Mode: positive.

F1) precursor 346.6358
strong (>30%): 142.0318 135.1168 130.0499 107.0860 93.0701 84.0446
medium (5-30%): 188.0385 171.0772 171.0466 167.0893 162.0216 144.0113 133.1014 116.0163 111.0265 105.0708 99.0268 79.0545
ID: Small ions: 135.1168 C10H15+, 133.1014 C10H13+, 130.0499 C5H8NO3+, 107.0860 C8H11+, 105.0708 C8H9+, 93.0701 C7H9+, 84.0446 C4H6NO+, 79.0545 C6H7+. Often a marker: 84.0446 (glutamate or glutamine fragment); isomers are possible. No formula scored well. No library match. RT = 4.1 min

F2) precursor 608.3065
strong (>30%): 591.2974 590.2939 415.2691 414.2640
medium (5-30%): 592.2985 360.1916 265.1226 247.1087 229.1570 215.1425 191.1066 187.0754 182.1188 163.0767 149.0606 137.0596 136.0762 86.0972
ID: Precursor loses H2O to 590.2939. Small ions: 136.0762 C8H10NO+, 86.0972 C5H12N+. No formula scored well. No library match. RT = 4.2 min

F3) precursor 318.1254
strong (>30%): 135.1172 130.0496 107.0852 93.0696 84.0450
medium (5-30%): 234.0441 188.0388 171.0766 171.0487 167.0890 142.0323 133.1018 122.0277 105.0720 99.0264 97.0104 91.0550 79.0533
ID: Formula candidates: C16H17FN3O3+, score 0.56. Top candidate: [M+H]+ of C16H16FN3O3. Under C16H17FN3O3+: main product ions: 171.0766 C7H11N2O3+, 135.1172 C10H15+, 130.0496 C5H8NO3+, 107.0852 C8H11+, 105.0720 C5H10FO+, 93.0696 C7H9+, 84.0450 C4H6NO+. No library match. RT = 4.2 min

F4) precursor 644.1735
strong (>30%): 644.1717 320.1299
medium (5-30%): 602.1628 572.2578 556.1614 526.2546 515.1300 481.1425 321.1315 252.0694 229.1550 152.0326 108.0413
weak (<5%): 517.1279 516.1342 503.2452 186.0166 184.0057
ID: Precursor loses C2H2O to 602.1628, C5H7NO3 to 515.1300. Formula candidates: C29H30N3O14+, score 0.12. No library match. RT = 4.5 min

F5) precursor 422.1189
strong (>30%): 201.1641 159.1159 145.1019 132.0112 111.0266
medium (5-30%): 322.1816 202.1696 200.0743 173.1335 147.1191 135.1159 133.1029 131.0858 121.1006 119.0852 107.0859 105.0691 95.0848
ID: Small ions: 173.1335 C13H17+, 145.1019 C11H13+, 131.0858 C10H11+, 121.1006 C9H13+, 119.0852 C9H11+, 107.0859 C8H11+, 95.0848 C7H11+. No formula scored well. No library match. RT = 5.2 min

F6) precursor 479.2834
strong (>30%): 126.0220
medium (5-30%): 464.2848 461.2713 [C27H41O4S+ (H2O lost)] 381.3155 [C27H41O+ (H2O4S lost)] 363.3055 339.2671 [C24H35O+] 253.1965 [C19H25+] 252.1914 251.1802 [C19H23+] 213.1637 [C16H21+] 211.1478 [C16H19+] 185.1325 [C14H17+] 161.1326 [C12H17+] 159.1170 [C12H15+] 157.1016 [C12H13+] 147.1193 145.1017 [C11H13+] 107.0859 [C8H11+]
ID: Ion C27H43O5S+, likely [M+H-2H2O]+ of C27H46O7S; structure open. RT = 5.2 min

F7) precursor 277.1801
strong (>30%): 137.0596 [C8H9O2+]
medium (5-30%): 138.0636 125.0577 109.0664 93.0718 81.0705 [C6H9+] 79.0528
weak (<5%): 151.0745 147.1184 135.1173 [C10H15+] 133.1001 119.0852 [C9H11+] 107.0861
ID: Ion formula C17H25O3+; adduct and structure open. A better scan would help confirm this. RT = 5.7 min

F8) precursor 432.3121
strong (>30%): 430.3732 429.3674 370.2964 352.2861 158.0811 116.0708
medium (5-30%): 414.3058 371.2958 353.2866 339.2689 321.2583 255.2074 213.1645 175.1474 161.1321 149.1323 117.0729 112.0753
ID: Ion formula C26H42NO4+; adduct and structure open. RT = 5.7 min

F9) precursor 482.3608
strong (>30%): 482.3593 [C24H53NO6P+ precursor] 184.0734 [C5H15NO4P+] 104.1070 [C5H14NO+]
medium (5-30%): 166.0640 [C5H13NO3P+] 125.0002 [C2H6O4P+] 105.1079 86.0969 [C5H12N+]
weak (<5%): 480.3391 185.0751 181.0277 155.0087
ID: Probably LPC O-16:0, C24H52NO6P, as [M+H]+. RT = 6.9 min

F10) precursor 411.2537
strong (>30%): 153.0188 [C7H5O4+]
medium (5-30%): 181.0490 [C9H9O4+] 165.0554 [C9H9O3+] 159.1175 [C12H15+] 154.0217 145.1016 [C11H13+] 139.0393 [C7H7O3+] 133.1013 [C10H13+] 131.0857 [C10H11+] 121.1014 [C9H13+] 119.0857 [C9H11+] 105.0707 [C8H9+] 93.0707 [C7H9+] 91.0552 [C7H7+]
weak (<5%): 161.1317 147.1179 [C11H15+] 137.0605 [C8H9O2+] 117.0697 [C9H9+]
ID: Tentatively CCC=CCC=CCC=CCC=CCC=CCCCC(=O)c1c(O)cc(O)cc1O or a related isomer (C26H34O4, [M+H]+). RT = 8.3 min.
Possible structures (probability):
  CCC=CCC=CCC=CCC=CCC=CCCCC(=O)c1c(O)cc(O)cc1O as [M+H]+ 0.31
  CCCC(O)CC=CCC=CCC=CCC=CCCCC(=O)c1c(O)cc(O)cc1O as [M+H-H2O]+ 0.03
  not listed 0.66

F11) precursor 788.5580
strong (>30%): 729.4840 [C41H71NaO7P+ (C3H9N lost)] 184.0737
medium (5-30%): 788.5553 [C44H80NNaO7P+ precursor] 730.4879 [C41H72NaO7P+•] 606.4951 605.4929 583.5053 [C37H68NaO3+] 186.0791 185.0765 146.9814 [C2H5NaO4P+]
weak (<5%): 785.5742 731.4853 584.5098 196.0748 125.0011 86.0954
ID: Ion formula probably C44H80NNaO7P+. Likely class: Glycerophospholipids. RT = 8.8 min

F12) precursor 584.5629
strong (>30%): 584.5626 [C36H74NO4+ precursor] 328.3206 [C20H42NO2+] 326.3068 [C20H40NO2+]
medium (5-30%): 582.5540 567.5507 566.5450 548.5378 [C36H70NO2+ (2 H2O lost)] 543.2446 511.2133 327.3097 310.3108 [C20H40NO+] 308.2939 [C20H38NO+] 300.2913 [C18H38NO2+] 296.2952 [C19H38NO+] 284.2931 282.2788 [C18H36NO+] 185.1319 [C14H17+] 159.1159
ID: Ion C36H74NO4+, likely [M+H]+ of C36H73NO4; structure open. RT = 9.7 min

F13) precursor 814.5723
strong (>30%): 755.4984 [C43H73NaO7P+ (C3H9N lost)] 184.0740
medium (5-30%): 814.5709 [C46H82NNaO7P+ precursor] 756.5001 632.5092 631.5090 591.4949 196.0730 186.0772 185.0768 146.9820 [C2H5NaO4P+]
weak (<5%): 811.5972 757.4983 635.4969 627.5341 609.5250 592.4925 264.2657 [C16H35NNa+]
ID: Ion formula probably C46H82NNaO7P+. Likely class: Glycerophospholipids. RT = 9.7 min

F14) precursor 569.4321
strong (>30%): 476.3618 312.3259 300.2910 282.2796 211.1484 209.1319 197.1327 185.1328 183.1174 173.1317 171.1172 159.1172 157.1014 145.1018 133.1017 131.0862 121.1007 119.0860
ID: Small ions: 171.1172 C13H15+, 159.1172 C12H15+, 157.1014 C12H13+, 145.1018 C11H13+, 133.1017 C10H13+, 131.0862 C10H11+, 121.1007 C9H13+, 119.0860 C9H11+. Formula candidates: C35H57N2O4+, score 0.33. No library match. RT = 9.9 min

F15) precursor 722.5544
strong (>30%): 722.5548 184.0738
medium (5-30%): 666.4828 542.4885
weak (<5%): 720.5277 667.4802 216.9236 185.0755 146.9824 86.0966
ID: Precursor loses C6H12O6 to 542.4885. Small ions: 86.0966 C5H12N+. No formula scored well. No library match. RT = 10.2 min

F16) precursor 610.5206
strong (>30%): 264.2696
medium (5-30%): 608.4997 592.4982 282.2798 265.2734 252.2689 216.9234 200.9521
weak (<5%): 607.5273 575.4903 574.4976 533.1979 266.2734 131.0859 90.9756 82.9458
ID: Formula candidates: C40H68NO3+, score 0.40. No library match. RT = 10.5 min

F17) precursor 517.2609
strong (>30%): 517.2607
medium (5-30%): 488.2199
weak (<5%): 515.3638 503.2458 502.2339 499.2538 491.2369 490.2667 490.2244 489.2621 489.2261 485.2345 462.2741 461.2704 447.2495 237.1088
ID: Formula candidates: C32H37O6+, score 0.66. Under C32H37O6+: peaks explained: 503.2458 C31H35O6+, 489.2621 C31H37O5+, 485.2345 C31H33O5+, 461.2704 C30H37O4+. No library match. RT = 11.1 min

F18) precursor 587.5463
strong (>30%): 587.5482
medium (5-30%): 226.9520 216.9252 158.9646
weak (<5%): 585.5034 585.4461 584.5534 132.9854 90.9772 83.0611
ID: Likely inorganic or metal-containing ion. RT = 11.3 min

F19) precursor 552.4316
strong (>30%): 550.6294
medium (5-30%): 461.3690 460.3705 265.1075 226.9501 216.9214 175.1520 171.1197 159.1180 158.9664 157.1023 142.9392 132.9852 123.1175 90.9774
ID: Small ions: 159.1180 C12H15+, 157.1023 C12H13+, 123.1175 C9H15+. No formula scored well. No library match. RT = 11.4 min

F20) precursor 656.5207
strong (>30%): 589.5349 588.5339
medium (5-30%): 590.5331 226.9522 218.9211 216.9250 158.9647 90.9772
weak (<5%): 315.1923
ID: Likely inorganic or metal-containing ion. RT = 12.1 min

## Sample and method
Organism: Kyphosus
MS platform: maXis
Method: polar C18, ESI positive, DDA, maXis HD
Extract: 50% MeOH/H2O
Gut section: midgut 1
Material: gut digesta
Dataset: Fishgut Samples from Kona June 2019
